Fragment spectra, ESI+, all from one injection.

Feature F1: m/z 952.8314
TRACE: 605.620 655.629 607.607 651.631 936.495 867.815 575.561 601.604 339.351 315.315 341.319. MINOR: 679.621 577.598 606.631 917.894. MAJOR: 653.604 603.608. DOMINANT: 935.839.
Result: Ion formula probably C61H110NO6+. Observed at 1679 s.

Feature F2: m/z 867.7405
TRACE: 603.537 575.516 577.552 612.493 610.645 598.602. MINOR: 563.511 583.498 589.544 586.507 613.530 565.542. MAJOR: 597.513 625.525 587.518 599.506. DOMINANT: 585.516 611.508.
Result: Ion formula probably C54H100NaO6+. This scan alone may not settle the call. Observed at 1682 s.

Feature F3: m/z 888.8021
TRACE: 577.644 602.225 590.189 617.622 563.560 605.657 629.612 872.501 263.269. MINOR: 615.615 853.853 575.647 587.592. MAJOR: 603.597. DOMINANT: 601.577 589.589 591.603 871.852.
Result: Ion formula probably C56H106NO6+. Observed at 1683 s.

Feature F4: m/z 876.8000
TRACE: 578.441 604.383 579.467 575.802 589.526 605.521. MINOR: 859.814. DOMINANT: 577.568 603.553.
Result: Ion formula C55H106NO6+; adduct and structure open. This scan alone may not settle the call. Observed at 1685 s.

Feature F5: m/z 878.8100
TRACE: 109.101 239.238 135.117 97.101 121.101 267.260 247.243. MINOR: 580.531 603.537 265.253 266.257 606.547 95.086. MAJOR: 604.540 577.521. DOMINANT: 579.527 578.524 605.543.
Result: Ion formula C55H106NO6+; adduct and structure open. The selected precursor is its M+2 isotope peak. Observed at 1688 s.

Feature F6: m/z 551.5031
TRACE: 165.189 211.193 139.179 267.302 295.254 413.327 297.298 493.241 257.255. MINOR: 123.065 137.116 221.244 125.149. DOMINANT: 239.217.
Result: Ion formula C35H67O4+; adduct and structure open. This scan alone may not settle the call. Observed at 1692 s.

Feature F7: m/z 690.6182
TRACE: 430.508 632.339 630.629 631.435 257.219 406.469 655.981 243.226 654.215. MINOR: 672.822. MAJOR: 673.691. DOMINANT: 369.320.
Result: Ion formula probably C47H80NO2+. This scan alone may not settle the call. Some main peaks are unassigned, so the spectrum may be mixed. Observed at 1695 s.

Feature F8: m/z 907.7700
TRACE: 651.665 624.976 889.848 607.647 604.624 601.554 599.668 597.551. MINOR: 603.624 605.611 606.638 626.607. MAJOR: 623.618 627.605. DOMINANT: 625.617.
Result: C57H104NaO6+; most likely C57H104O6 as [M+Na]+. No structure assigned. Class: Glycerolipids. This scan alone may not settle the call. Observed at 1695 s.

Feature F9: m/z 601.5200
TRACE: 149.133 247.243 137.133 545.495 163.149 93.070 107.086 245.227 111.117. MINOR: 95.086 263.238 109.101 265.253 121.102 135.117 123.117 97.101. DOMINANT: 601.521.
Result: Ion formula probably C39H69O4+. Observed at 1698 s.

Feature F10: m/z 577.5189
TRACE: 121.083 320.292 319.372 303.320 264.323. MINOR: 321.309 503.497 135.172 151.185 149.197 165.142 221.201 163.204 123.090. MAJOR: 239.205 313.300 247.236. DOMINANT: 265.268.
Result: Ion formula C37H69O4+; adduct and structure open. This scan alone may not settle the call. Observed at 1699 s.

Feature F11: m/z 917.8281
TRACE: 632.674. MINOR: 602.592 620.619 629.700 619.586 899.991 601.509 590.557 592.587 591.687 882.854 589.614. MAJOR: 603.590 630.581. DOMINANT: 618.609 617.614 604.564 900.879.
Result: Ion formula probably C57H109N2O6+. This ion alone may not settle the call. Observed at 1702 s.

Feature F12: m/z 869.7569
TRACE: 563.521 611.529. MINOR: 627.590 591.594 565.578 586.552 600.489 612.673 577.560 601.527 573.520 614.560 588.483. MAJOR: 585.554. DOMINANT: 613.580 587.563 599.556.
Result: C54H102NaO6+; most likely C54H102O6 as [M+Na]+. No structure assigned. Class: Glycerolipids. This scan alone may not settle the call. Observed at 1708 s.

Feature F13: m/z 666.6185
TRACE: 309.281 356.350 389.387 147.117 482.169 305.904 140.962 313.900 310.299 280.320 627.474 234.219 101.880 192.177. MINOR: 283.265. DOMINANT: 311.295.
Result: Tentatively the lipid CE 18:2 (C45H76O2, [M+NH4]+). This scan alone may not settle the call. Observed at 1709 s.

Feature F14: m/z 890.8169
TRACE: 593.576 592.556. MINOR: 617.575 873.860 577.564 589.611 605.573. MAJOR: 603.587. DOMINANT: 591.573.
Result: C56H108NO6+; most likely C56H104O6 as [M+NH4]+. No structure assigned. This scan alone may not settle the call. Observed at 1710 s.

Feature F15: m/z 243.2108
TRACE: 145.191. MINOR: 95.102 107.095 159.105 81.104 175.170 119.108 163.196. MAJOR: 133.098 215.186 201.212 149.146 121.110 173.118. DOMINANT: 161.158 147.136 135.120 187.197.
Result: Ion formula C18H27+; adduct and structure open. This scan alone may not settle the call. Some main peaks are unassigned, so the spectrum may be mixed. Observed at 1712 s.

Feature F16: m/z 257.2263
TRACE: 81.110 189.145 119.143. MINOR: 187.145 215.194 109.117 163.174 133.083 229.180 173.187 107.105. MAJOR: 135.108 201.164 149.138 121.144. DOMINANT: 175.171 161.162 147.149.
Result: Mass differences fit C4H8 to 201.164. Ion formula C19H29+; adduct and structure open. This scan alone may not settle the call. Some main peaks are unassigned, so the spectrum may be mixed. Observed at 1713 s.

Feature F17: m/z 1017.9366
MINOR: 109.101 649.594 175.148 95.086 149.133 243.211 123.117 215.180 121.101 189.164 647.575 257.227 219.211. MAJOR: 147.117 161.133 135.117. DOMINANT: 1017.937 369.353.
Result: By mass alone: 161.133 C12H17+, 149.133 C11H17+, 147.117 C11H15+, 135.117 C10H15+, 123.117 C9H15+, 121.101 C9H13+, 109.101 C8H13+, 95.086 C7H11+. Formula: undetermined. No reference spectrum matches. Observed at 1713 s.

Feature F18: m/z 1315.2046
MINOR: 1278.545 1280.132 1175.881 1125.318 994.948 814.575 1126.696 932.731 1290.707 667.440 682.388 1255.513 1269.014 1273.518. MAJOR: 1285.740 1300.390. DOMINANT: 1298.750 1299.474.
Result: Ion formula C90H156NO4+; adduct and structure open. This ion alone may not settle the call. Some main peaks are unassigned, so the spectrum may be mixed. Observed at 1714 s.

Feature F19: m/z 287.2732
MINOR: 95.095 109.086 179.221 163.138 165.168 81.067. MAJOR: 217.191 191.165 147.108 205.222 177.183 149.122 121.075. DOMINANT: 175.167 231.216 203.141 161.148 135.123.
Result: Ion formula C21H35+; adduct and structure open. This scan alone may not settle the call. Some main peaks are unassigned, so the spectrum may be mixed. Observed at 1715 s.

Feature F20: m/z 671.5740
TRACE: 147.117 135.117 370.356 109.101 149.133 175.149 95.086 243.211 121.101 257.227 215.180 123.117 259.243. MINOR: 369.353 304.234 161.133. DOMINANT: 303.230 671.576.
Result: Tentatively the lipid CE 18:2 (C45H76O2, [M+Na]+). Observed at 1716 s.

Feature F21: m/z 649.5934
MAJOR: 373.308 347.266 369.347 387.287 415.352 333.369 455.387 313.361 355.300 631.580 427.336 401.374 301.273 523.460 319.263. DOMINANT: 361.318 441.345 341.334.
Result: Ion formula probably C45H77O2+. This scan alone may not settle the call. Some main peaks are unassigned, so the spectrum may be mixed. Observed at 1717 s.

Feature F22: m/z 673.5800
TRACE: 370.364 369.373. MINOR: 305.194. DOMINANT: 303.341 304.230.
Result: Ion formula probably C45H76NaO2+. The selected precursor is its M+2 isotope peak. Observed at 1719 s.

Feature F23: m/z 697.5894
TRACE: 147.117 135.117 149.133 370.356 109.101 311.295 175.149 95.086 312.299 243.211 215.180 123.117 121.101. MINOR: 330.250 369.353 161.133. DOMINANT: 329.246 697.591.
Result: C47H78NaO2+; most likely C47H78O2 as [M+Na]+. No structure assigned. Class: Steroids and steroid derivatives. Observed at 1721 s.

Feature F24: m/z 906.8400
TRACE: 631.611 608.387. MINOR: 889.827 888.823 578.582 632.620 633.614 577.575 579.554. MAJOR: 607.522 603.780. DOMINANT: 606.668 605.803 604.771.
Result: Ion formula C57H110NO6+; adduct and structure open. The selected precursor is its M+2 isotope peak. Observed at 1723 s.

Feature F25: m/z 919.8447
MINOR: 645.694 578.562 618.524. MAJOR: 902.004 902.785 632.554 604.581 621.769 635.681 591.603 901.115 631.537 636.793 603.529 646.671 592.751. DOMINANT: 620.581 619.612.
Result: Ion formula C57H111N2O6+; adduct and structure open. This ion alone may not settle the call. Observed at 1729 s.

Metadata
MS platform: LTQ Velos ETD
Study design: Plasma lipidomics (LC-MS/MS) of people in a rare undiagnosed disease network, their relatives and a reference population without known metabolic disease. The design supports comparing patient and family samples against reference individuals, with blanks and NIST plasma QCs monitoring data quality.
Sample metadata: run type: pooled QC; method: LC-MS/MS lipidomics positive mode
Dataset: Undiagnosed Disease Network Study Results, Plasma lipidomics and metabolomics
